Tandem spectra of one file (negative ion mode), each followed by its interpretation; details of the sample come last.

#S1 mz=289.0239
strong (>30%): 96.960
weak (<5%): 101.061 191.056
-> Tentative formulas, best first: C7H13O10S- 0.08. Collision energy 27.5.

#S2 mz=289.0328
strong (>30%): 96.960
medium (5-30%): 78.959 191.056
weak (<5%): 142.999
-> Tentative composition C7H14O10P-. Some main peaks are unassigned, so the spectrum may be mixed. Collision energy 27.5.

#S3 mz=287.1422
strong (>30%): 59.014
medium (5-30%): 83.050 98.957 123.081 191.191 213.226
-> Low-mass fragments fit 123.081 C8H11O-, 83.050 C5H7O-, 59.014 C2H3O2-. Tentative formulas, best first: C14H24O4P- 0.39; C15H24ClO3- 0.09. Collision energy 27.5.

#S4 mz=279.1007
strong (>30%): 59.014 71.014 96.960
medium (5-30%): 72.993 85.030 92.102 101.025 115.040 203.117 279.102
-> Low-mass fragments fit 115.040 C5H7O3-, 101.025 C4H5O3-, 85.030 C4H5O2-, 72.993 C2HO3-, 71.014 C3H3O2-, 59.014 C2H3O2-. Collision energy 27.5.

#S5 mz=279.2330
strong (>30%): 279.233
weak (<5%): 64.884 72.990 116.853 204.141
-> Composition C18H31O2-; not identified further. Collision energy 27.5.

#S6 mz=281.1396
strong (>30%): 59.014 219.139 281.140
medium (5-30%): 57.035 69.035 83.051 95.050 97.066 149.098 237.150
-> Likely artemisinin, CC1CCC2C(C)C(=O)OC3OC4(C)CCC1C32OO4 (C15H22O5, [M-H]-). Class: Prenol lipids. Collision energy 27.5.
Chance of each structure for C15H22O5 [M-H]-: artemisinin, CC1CCC2C(C)C(=O)OC3OC4(C)CCC1C32OO4, p=0.83; Carabrolactone A, CC1C(=O)OC2CC3(C)OC3CC(O)C3(C)OC3CC21, p=0.03; none of these, p=0.14
Annotated peaks: 57.035 C3H5O-; 59.014 C2H3O2- acetate or sugar cross-ring ion; 69.035 C4H5O-; 83.051 C5H7O-; 95.050 C6H7O-; 97.066 C6H9O-; 149.098 C10H13O-; 219.139 C14H19O2-; 237.150 C14H21O3-; 281.140 precursor

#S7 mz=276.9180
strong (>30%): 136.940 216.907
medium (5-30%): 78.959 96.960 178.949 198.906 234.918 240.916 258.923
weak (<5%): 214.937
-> Reads as inorganic or metal-containing ion. Collision energy 27.5.

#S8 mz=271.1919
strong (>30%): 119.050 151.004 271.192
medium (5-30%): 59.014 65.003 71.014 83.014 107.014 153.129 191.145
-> Tentative composition C15H27O4-. Collision energy 27.5.
Annotated peaks: 59.014 C2H3O2-; 65.003 C4HO-; 71.014 C3H3O2-; 83.014 C4H3O2-; 119.050 C8H7O-; 153.129 C10H17O-; 191.145 C13H19O-; 271.192 precursor

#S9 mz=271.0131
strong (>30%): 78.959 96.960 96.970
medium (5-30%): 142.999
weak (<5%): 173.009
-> Reads as inorganic or metal-containing ion. Collision energy 27.5.

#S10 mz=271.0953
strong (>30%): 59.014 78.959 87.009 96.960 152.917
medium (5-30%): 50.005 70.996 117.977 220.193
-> Low-mass fragments fit 87.009 C3H3O3-, 59.014 C2H3O2-. Collision energy 27.5.

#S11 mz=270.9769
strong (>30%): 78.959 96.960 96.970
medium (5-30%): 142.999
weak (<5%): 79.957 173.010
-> Reads as inorganic or metal-containing ion. Collision energy 27.5.

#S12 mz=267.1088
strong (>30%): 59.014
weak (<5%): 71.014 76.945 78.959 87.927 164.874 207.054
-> Tentative composition C10H19O8-. Collision energy 27.5.
Annotated peaks: 59.014 C2H3O2-

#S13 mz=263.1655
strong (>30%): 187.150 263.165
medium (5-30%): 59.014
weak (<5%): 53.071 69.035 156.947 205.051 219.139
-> Ion C16H23O3-, likely [M-H]- of C16H24O3; structure open. Collision energy 27.5.
Annotated peaks: 59.014 C2H3O2-; 69.035 C4H5O-; 187.150 C14H19-; 219.139 C14H19O2-; 263.165 precursor

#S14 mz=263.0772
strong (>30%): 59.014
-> Ion C10H15O8-, likely [M-H]- of C10H16O8; structure open. Collision energy 27.5.
Annotated peaks: 59.014 C2H3O2-

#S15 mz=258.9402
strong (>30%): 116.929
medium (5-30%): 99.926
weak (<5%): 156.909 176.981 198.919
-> Reads as inorganic or metal-containing ion. Collision energy 27.5.

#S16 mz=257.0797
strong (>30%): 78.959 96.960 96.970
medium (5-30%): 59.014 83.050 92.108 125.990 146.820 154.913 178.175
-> Low-mass fragments fit 83.050 C5H7O-, 59.014 C2H3O2-. Collision energy 27.5.

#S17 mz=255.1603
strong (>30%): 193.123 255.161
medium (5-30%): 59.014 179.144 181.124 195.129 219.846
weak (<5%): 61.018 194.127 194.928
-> Tentative composition C14H23O4-. Collision energy 27.5.
Annotated peaks: 59.014 C2H3O2-; 179.144 C12H19O-; 181.124 C11H17O2-; 193.123 C12H17O2-; 255.161 precursor

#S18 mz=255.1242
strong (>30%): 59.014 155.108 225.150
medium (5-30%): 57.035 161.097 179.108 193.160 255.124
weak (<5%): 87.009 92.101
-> Tentative composition C13H19O5-. Collision energy 27.5.
Annotated peaks: 57.035 C3H5O-; 59.014 C2H3O2-; 155.108 C9H15O2-; 161.097 C11H13O-; 179.108 C11H15O2-; 255.124 precursor

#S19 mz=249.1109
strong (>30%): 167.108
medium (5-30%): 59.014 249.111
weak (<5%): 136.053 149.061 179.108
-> Low-mass fragments fit 59.014 C2H3O2-. Tentative formulas, best first: C12H16F3O2- 0.11. Collision energy 27.5.

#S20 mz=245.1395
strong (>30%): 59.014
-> Ion C12H21O5-, likely [M-H]- of C12H22O5; structure open. Collision energy 27.5.
Annotated peaks: 59.014 C2H3O2-

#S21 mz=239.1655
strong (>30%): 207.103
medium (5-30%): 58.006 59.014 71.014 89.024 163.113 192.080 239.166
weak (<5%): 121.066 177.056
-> Low-mass fragments fit 163.113 C11H15O-, 89.024 C3H5O3-, 71.014 C3H3O2-, 59.014 C2H3O2-. Collision energy 27.5.

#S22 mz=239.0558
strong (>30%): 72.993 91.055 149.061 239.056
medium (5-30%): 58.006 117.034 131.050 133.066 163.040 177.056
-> Likely hydroxybenzyltartaric acid, O=C(O)C(O)C(O)(Cc1ccccc1)C(=O)O (C11H12O6, [M-H]-). Class: Phenylpropanoic acids. Collision energy 27.5.
Chance of each structure for C11H12O6 [M-H]-: hydroxybenzyltartaric acid, O=C(O)C(O)C(O)(Cc1ccccc1)C(=O)O, p=0.74; none of these, p=0.26
Annotated peaks: 72.993 C2HO3-; 91.055 C7H7- (*Cc1ccccc1); 117.034 C8H5O-; 131.050 C9H7O-; 133.066 C9H9O-; 149.061 C9H9O2-; 163.040 C9H7O3- (*C(O)(Cc1ccccc1)C(=O)O); 177.056 C10H9O3-; 239.056 precursor

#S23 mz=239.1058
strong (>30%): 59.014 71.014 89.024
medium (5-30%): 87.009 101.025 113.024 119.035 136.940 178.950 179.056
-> Low-mass fragments fit 119.035 C4H7O4-, 101.025 C4H5O3-, 89.024 C3H5O3-, 87.009 C3H3O3-, 71.014 C3H3O2-, 59.014 C2H3O2-. Commonly read as 89.024 (lactate), though other structures fit. Tentative formulas, best first: C9H20O5P- 0.49. Collision energy 27.5.

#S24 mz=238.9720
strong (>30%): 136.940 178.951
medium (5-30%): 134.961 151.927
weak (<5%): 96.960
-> Reads as inorganic or metal-containing ion. Collision energy 27.5.

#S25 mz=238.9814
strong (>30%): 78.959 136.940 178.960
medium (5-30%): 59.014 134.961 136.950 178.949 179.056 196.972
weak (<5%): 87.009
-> Reads as inorganic or metal-containing ion. Collision energy 27.5.

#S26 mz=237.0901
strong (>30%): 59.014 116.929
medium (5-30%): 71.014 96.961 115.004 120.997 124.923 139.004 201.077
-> Low-mass fragments fit 115.004 C4H3O4-, 71.014 C3H3O2-, 59.014 C2H3O2-. Collision energy 27.5.

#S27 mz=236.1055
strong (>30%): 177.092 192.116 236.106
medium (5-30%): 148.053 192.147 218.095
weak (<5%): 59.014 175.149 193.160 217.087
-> Neutral losses: CO2 to 192.116. Tentative formulas, best first: C9H19NO4P- 0.27. Collision energy 27.5.

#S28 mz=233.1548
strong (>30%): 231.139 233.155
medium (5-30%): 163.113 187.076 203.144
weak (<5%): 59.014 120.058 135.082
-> Composition C15H21O2-; not identified further. Collision energy 27.5.

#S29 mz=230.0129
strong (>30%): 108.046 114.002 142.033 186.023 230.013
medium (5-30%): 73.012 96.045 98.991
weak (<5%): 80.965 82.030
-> [M-H]- of C8H9NO5S; best candidate, uncertain: O=C(O)C1CSC2(C(=O)O)CCC(=O)N12. Class: Carboxylic acids and derivatives. Collision energy 27.5.
Chance of each structure for C8H9NO5S [M-H]-: O=C(O)C1CSC2(C(=O)O)CCC(=O)N12, p=0.54; none of these, p=0.46
Annotated peaks: 73.012 C3H5S-; 96.045 C5H6NO-; 98.991 C4H3OS-; 108.046 C6H6NO-; 114.002 C4H4NOS-; 142.033 C6H8NOS-; 186.023 C7H8NO3S-; 230.013 precursor

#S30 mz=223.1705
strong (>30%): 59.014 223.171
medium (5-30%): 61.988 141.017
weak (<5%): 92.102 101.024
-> Low-mass fragments fit 59.014 C2H3O2-. Tentative formulas, best first: C14H23O2- 0.69. Collision energy 27.5.

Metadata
Organism listed for the study: Illicium henryi
MS platform: Q Exactive
Dataset: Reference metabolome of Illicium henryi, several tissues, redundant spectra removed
